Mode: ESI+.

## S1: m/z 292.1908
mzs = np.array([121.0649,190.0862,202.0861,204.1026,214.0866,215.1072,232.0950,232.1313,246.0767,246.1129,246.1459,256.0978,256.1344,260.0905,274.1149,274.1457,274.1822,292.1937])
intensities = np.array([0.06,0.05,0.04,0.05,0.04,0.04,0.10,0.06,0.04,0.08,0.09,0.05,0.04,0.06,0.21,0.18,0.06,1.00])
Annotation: Low-mass fragments fit 121.0649 C8H9O+. Retention 4.8 min.

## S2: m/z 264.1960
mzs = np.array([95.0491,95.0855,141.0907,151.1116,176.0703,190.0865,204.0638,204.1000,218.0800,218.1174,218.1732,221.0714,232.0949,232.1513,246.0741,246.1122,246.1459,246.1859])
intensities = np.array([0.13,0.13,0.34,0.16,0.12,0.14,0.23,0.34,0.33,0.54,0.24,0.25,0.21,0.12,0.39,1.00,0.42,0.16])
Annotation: Neutral losses: H2O to 246.1859. Low-mass fragments fit 151.1116 C10H15O+, 141.0907 C8H13O2+, 95.0855 C7H11+, 95.0491 C6H7O+. Retention 4.8 min.

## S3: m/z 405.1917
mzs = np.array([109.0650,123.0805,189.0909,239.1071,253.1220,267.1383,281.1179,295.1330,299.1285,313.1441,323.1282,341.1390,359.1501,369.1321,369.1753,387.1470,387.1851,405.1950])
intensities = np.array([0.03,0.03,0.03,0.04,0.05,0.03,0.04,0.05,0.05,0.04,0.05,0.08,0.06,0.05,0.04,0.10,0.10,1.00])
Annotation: Neutral losses: C2H6O to 359.1501. Low-mass fragments fit 123.0805 C8H11O+, 109.0650 C7H9O+. Retention 4.8 min.

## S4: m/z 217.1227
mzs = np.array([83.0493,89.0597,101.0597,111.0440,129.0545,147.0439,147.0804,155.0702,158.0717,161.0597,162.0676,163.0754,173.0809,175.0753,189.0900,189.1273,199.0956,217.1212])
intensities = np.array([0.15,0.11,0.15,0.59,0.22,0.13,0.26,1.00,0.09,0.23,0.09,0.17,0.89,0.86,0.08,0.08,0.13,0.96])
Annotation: Best ion formula, uncertain: C14H17O2+. This spectrum alone may not be enough to confirm it. Retention 4.7 min.
Peaks:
- 217.1212 C14H17O2+ (precursor)
- 189.1273 C13H17O+ (loss of CO)
- 189.0900 C12H13O2+ (loss of C2H4)
- 175.0753 C11H11O2+ (loss of C3H6)
- 163.0754 C10H11O2+ (loss of C4H6)
- 161.0597 C10H9O2+ (loss of C4H8)
- 147.0804 C10H11O+ (loss of C4H6O)
- 147.0439 C9H7O2+ (loss of C5H10)
- 111.0440 C6H7O2+
- 101.0597 C5H9O2+
- 83.0493 C5H7O+

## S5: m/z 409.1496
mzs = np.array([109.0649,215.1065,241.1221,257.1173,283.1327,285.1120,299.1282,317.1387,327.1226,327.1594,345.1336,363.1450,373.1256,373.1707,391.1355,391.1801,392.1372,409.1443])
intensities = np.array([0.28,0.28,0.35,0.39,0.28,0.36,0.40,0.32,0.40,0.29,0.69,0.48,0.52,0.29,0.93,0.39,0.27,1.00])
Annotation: Neutral losses: CH2O2 to 363.1450, CH2O2 + H2O to 345.1336. Low-mass fragments fit 109.0649 C7H9O+. Retention 4.5 min.

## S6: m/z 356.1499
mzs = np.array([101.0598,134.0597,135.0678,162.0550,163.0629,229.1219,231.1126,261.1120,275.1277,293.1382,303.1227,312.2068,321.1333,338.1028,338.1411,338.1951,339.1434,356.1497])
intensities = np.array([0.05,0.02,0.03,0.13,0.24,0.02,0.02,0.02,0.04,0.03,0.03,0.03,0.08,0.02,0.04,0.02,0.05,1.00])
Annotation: Reads as calcium adduct ion (CaC14H26N3O5+). Retention 4.8 min.

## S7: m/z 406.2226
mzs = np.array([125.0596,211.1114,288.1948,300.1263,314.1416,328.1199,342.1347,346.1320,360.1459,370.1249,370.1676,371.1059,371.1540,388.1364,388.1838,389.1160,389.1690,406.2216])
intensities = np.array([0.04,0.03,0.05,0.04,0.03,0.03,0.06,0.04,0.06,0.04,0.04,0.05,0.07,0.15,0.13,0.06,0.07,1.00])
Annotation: Low-mass fragments fit 125.0596 C7H9O2+. Retention 4.5 min.

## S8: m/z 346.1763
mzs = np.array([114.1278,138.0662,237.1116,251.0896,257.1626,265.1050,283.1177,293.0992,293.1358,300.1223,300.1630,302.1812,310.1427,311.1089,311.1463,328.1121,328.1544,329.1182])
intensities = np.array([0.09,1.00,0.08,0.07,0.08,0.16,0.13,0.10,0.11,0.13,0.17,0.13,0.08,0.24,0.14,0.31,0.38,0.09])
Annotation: Low-mass fragments fit 138.0662 C6H8N3O+, 114.1278 C7H16N+. Retention 4.7 min.

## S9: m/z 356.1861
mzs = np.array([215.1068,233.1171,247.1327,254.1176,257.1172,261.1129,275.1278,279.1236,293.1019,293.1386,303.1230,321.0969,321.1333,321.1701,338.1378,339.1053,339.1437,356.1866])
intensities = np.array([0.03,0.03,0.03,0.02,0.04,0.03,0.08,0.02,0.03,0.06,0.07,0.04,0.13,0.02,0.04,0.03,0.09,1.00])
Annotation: Not annotated. Retention 4.5 min.

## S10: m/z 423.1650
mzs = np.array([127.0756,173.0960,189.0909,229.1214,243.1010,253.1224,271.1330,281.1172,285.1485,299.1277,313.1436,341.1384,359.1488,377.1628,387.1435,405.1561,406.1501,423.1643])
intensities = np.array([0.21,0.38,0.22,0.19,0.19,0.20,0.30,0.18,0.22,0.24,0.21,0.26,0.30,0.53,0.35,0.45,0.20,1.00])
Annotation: C21H27O9+; most likely C21H26O9 as [M+H]+. No structure assigned. Class: Prenol lipids. Retention 4.6 min.
Peaks:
- 423.1643 C21H27O9+ (precursor)
- 387.1435 C21H23O7+ (loss of 2 H2O)
- 359.1488 C20H23O6+ (loss of CH2O2 + H2O)
- 341.1384 C20H21O5+ (loss of CH6O4)
- 313.1436 C19H21O4+
- 299.1277 C18H19O4+
- 285.1485 C18H21O3+
- 281.1172 C18H17O3+
- 271.1330 C17H19O3+
- 253.1224 C17H17O2+
- 243.1010 C15H15O3+
- 229.1214 C15H17O2+
- 189.0909 C12H13O2+
- 173.0960 C12H13O+
- 127.0756 C7H11O2+

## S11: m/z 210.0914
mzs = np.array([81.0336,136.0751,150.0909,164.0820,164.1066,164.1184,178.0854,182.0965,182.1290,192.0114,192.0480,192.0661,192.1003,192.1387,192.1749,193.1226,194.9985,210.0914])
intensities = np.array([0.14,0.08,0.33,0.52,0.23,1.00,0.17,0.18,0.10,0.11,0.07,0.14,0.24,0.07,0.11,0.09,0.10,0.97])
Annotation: Ion formula C14H12NO+; adduct and structure open. This scan alone may not settle the call. Retention 4.9 min.

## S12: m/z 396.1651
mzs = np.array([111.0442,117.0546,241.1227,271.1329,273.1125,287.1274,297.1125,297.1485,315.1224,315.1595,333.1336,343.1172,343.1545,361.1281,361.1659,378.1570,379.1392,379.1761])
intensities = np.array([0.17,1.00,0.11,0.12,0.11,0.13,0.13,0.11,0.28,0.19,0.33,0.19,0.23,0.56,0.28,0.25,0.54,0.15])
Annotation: C19H26NO8+; most likely C19H22O8 as [M+NH4]+. No structure assigned. Retention 4.7 min.
Peaks:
- 379.1392 C19H23O8+ (loss of NH3)
- 361.1281 C19H21O7+ (loss of H2O + NH3)
- 343.1172 C19H19O6+ (loss of 2 H2O + NH3)
- 333.1336 C18H21O6+ (loss of CH5NO2)
- 315.1224 C18H19O5+ (loss of CH7NO3)
- 297.1125 C18H17O4+ (loss of CH9NO4)
- 287.1274 C17H19O4+
- 273.1125 C16H17O4+
- 271.1329 C17H19O3+
- 241.1227 C16H17O2+
- 117.0546 C5H9O3+
- 111.0442 C6H7O2+

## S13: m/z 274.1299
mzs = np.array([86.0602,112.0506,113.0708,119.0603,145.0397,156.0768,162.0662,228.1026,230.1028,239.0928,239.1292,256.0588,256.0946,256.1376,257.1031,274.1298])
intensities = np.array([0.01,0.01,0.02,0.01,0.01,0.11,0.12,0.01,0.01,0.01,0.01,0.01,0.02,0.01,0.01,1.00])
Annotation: Likely 6-anilino-4-morpholin-4-yl-1H-1,3,5-triazin-2-one, O=c1nc(N2CCOCC2)nc(Nc2ccccc2)[nH]1 (C13H15N5O2, [M+H]+). Retention 4.7 min.
Chance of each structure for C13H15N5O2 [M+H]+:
- 6-anilino-4-morpholin-4-yl-1H-1,3,5-triazin-2-one, O=c1nc(N2CCOCC2)nc(Nc2ccccc2)[nH]1: 0.70
- something else: 0.30
Peaks:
- 274.1298 C13H16N5O2+ (precursor)
- 257.1031 C13H13N4O2+ (loss of NH3)
- 256.0946 C13H12N4O2+•
- 239.0928 C13H11N4O+ (loss of H2O + NH3)
- 230.1028 C11H12N5O+ (loss of C2H4O)
- 162.0662 C8H8N3O+
- 156.0768 C6H10N3O2+
- 145.0397 C8H5N2O+
- 119.0603 C7H7N2+
- 113.0708 C5H9N2O+
- 112.0506 C4H6N3O+
- 86.0602 C4H8NO+ (piece *N1CCOCC1)

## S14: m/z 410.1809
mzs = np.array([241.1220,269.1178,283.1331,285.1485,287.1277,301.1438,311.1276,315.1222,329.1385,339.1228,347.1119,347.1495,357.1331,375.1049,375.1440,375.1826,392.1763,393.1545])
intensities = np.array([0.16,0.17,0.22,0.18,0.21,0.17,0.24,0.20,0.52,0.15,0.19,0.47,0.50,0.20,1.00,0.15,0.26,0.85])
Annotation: Neutral losses: NH3 to 393.1545, H2O + NH3 to 375.1440. Ranked ion formulas (unconfirmed): C20H28NO8+ 0.81. Top candidate: [M+NH4]+ of C20H24O8. Assuming C20H28NO8+: peaks explained: 393.1545 C20H25O8+, 375.1440 C20H23O7+, 357.1331 C20H21O6+, 347.1495 C19H23O6+, 347.1119 C18H19O7+, 339.1228 C20H19O5+, 329.1385 C19H21O5+, 315.1222 C18H19O5+, 311.1276 C19H19O4+, 301.1438 C18H21O4+, 287.1277 C17H19O4+, 285.1485 C18H21O3+, 283.1331 C18H19O3+, 269.1178 C17H17O3+, 241.1220 C16H17O2+. Retention 4.8 min.

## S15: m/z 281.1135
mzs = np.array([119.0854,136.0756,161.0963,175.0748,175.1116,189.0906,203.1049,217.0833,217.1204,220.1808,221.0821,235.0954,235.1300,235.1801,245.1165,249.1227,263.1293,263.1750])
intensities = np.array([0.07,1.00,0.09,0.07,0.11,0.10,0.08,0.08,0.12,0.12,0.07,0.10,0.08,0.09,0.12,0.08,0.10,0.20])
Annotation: C13H17N2O5+; most likely C13H16N2O5 as [M+H]+. No structure assigned. Retention 4.5 min.
Peaks:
- 189.0906 C12H13O2+ (loss of CH4N2O3)
- 175.1116 C12H15O+
- 175.0748 C11H11O2+
- 161.0963 C11H13O+
- 136.0756 C8H10NO+
- 119.0854 C9H11+

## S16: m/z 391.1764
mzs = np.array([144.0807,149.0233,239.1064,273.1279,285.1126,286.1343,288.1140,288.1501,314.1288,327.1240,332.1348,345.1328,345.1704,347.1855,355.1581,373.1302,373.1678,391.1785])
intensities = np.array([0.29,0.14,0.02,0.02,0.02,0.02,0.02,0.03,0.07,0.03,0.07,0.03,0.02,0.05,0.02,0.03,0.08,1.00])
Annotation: Neutral losses: CO2 to 347.1855. Ranked ion formulas (unconfirmed): C22H23N4O3+ 0.67. Top candidate: [M+H]+ of C22H22N4O3. Assuming C22H23N4O3+: main product ions: 347.1855 C21H23N4O+, 345.1704 C21H21N4O+, 327.1240 C20H15N4O+, 314.1288 C20H16N3O+, 288.1501 C19H18N3+, 288.1140 C18H14N3O+, 286.1343 C19H16N3+, 285.1126 C18H13N4+, 273.1279 C20H17O+, 239.1064 C16H15O2+, 149.0233 C8H5O3+, 144.0807 C10H10N+. Retention 4.7 min.

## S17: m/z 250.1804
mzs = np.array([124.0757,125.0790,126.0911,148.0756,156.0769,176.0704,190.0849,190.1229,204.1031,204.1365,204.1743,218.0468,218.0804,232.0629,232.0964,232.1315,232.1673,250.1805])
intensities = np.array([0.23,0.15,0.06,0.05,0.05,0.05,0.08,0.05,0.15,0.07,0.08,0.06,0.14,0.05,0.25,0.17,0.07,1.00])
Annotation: Best ion formula, uncertain: C15H24NO2+. Retention 4.9 min.

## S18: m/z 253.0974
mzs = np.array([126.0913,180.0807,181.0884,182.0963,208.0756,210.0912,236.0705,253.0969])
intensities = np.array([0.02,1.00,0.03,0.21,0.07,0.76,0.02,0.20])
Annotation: [M+H]+ of C15H12N2O2; best candidate, uncertain: Oxcarbazepine, NC(=O)N1c2ccccc2CC(=O)c2ccccc21. Class: Benzazepines. Retention 4.9 min.
Chance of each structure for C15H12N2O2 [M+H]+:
- Oxcarbazepine, NC(=O)N1c2ccccc2CC(=O)c2ccccc21: 0.61
- Carbamazepine-10,11-epoxide, NC(=O)N1c2ccccc2C2OC2c2ccccc21: 0.19
- something else: 0.20
Peaks:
- 253.0969 C15H13N2O2+ (precursor)
- 210.0912 C14H12NO+ (loss of HNCO)
- 208.0756 C14H10NO+ (loss of CH3NO)
- 182.0963 C13H12N+ (loss of C2HNO2)
- 180.0807 C13H10N+ (loss of C2H3NO2)

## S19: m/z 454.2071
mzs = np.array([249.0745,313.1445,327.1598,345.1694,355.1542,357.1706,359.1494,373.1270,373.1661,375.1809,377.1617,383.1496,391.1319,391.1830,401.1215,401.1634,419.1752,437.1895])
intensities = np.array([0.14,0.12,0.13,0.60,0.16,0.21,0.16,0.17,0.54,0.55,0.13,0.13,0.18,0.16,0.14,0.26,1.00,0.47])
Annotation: C22H32NO9+; most likely C22H28O9 as [M+NH4]+. No structure assigned. Retention 4.9 min.

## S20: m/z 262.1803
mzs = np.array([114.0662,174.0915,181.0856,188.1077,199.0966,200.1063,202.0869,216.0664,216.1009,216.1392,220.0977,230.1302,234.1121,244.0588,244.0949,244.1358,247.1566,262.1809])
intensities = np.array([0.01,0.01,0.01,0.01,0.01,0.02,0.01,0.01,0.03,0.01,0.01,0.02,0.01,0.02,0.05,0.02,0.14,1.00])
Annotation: Best ion formula, uncertain: C16H24NO2+. Retention 4.4 min.
Peaks:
- 262.1809 C16H24NO2+ (precursor)
- 247.1566 C15H21NO2+•
- 230.1302 C15H18O2+•
- 216.1392 C14H18NO+ (loss of C2H6O)
- 200.1063 C13H14NO+ (loss of C3H10O)
- 188.1077 C12H14NO+ (loss of C4H10O)
- 174.0915 C11H12NO+ (loss of C5H12O)

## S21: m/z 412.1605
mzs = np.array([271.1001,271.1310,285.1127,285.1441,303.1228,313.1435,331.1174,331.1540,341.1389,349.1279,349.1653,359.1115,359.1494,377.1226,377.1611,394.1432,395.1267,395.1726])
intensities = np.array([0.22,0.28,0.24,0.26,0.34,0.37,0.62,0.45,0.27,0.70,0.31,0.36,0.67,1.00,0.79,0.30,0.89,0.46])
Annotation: C19H26NO9+; most likely C19H22O9 as [M+NH4]+. No structure assigned. Retention 4.4 min.
Peaks:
- 377.1226 C19H21O8+ (loss of H2O + NH3)
- 359.1115 C19H19O7+ (loss of 2 H2O + NH3)
- 349.1279 C18H21O7+ (loss of CH5NO2)
- 331.1174 C18H19O6+ (loss of CH7NO3)
- 303.1228 C17H19O5+
- 285.1127 C17H17O4+

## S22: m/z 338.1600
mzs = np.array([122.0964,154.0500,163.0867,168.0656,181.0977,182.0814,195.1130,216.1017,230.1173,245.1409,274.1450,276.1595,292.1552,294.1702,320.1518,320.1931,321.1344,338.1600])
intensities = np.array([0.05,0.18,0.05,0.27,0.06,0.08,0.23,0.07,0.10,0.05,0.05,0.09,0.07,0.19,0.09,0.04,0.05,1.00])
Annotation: C17H24NO6+; most likely C17H23NO6 as [M+H]+. No structure assigned. Retention 4.5 min.
Peaks:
- 338.1600 C17H24NO6+ (precursor)
- 294.1702 C16H24NO4+ (loss of CO2)
- 292.1552 C16H22NO4+ (loss of CH2O2)
- 276.1595 C16H22NO3+ (loss of CH2O3)
- 245.1409 C15H19NO2+•
- 230.1173 C14H16NO2+
- 216.1017 C13H14NO2+
- 182.0814 C9H12NO3+
- 168.0656 C8H10NO3+
- 154.0500 C7H8NO3+
- 122.0964 C8H12N+

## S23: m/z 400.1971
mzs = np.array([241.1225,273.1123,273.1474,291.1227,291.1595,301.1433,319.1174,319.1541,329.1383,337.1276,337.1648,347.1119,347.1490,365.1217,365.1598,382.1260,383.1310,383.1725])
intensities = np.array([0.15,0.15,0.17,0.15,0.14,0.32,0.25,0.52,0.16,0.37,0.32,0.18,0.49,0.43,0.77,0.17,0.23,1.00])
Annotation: C19H30NO8+; most likely C19H26O8 as [M+NH4]+. No structure assigned. Retention 4.8 min.
Peaks:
- 365.1598 C19H25O7+ (loss of H2O + NH3)
- 347.1490 C19H23O6+ (loss of 2 H2O + NH3)
- 337.1648 C18H25O6+ (loss of CH5NO2)
- 337.1276 C17H21O7+ (loss of C2H9NO)
- 329.1383 C19H21O5+ (loss of H9NO3)
- 319.1541 C18H23O5+ (loss of CH7NO3)
- 319.1174 C17H19O6+ (loss of C2H11NO2)
- 301.1433 C18H21O4+ (loss of CH9NO4)
- 291.1595 C17H23O4+
- 291.1227 C16H19O5+
- 273.1123 C16H17O4+
- 241.1225 C16H17O2+

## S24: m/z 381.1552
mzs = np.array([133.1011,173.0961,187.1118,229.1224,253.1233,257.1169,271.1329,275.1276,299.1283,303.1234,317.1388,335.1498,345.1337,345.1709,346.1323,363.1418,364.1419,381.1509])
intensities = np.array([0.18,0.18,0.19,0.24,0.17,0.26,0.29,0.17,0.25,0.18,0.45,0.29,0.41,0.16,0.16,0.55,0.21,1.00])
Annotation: Neutral losses: 2 H2O to 345.1337, CH2O2 to 335.1498, CH2O2 + H2O to 317.1388. Low-mass fragments fit 133.1011 C10H13+. Retention 4.7 min.

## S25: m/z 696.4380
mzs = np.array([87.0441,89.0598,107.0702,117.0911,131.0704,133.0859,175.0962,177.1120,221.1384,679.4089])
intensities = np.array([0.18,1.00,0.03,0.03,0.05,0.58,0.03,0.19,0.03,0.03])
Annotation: Likely HO-PEG15-OH, OCCOCCOCCOCCOCCOCCOCCOCCOCCOCCOCCOCCOCCOCCOCCO (C30H62O16, [M+NH4]+). Class: Organooxygen compounds. Retention 4.9 min.
Chance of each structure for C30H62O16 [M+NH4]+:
- HO-PEG15-OH, OCCOCCOCCOCCOCCOCCOCCOCCOCCOCCOCCOCCOCCOCCOCCO: 0.89
- something else: 0.11
Peaks:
- 177.1120 C8H17O4+ (piece *CCOCCOCCOCCO)
- 133.0859 C6H13O3+ (piece *CCOCCOCCO)
- 131.0704 C6H11O3+
- 89.0598 C4H9O2+ (piece *CCOCCO)
- 87.0441 C4H7O2+

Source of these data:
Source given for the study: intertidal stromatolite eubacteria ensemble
Instrument: Q Exactive
Study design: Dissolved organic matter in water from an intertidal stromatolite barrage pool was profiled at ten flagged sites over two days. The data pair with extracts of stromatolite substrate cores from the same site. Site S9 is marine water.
Sample metadata: setting: stromatolite barrage pool; site: S1; material: pool water (dissolved organic matter); method: C18 reverse phase, positive ESI, Q Exactive; extract: methanol (100%)
Study: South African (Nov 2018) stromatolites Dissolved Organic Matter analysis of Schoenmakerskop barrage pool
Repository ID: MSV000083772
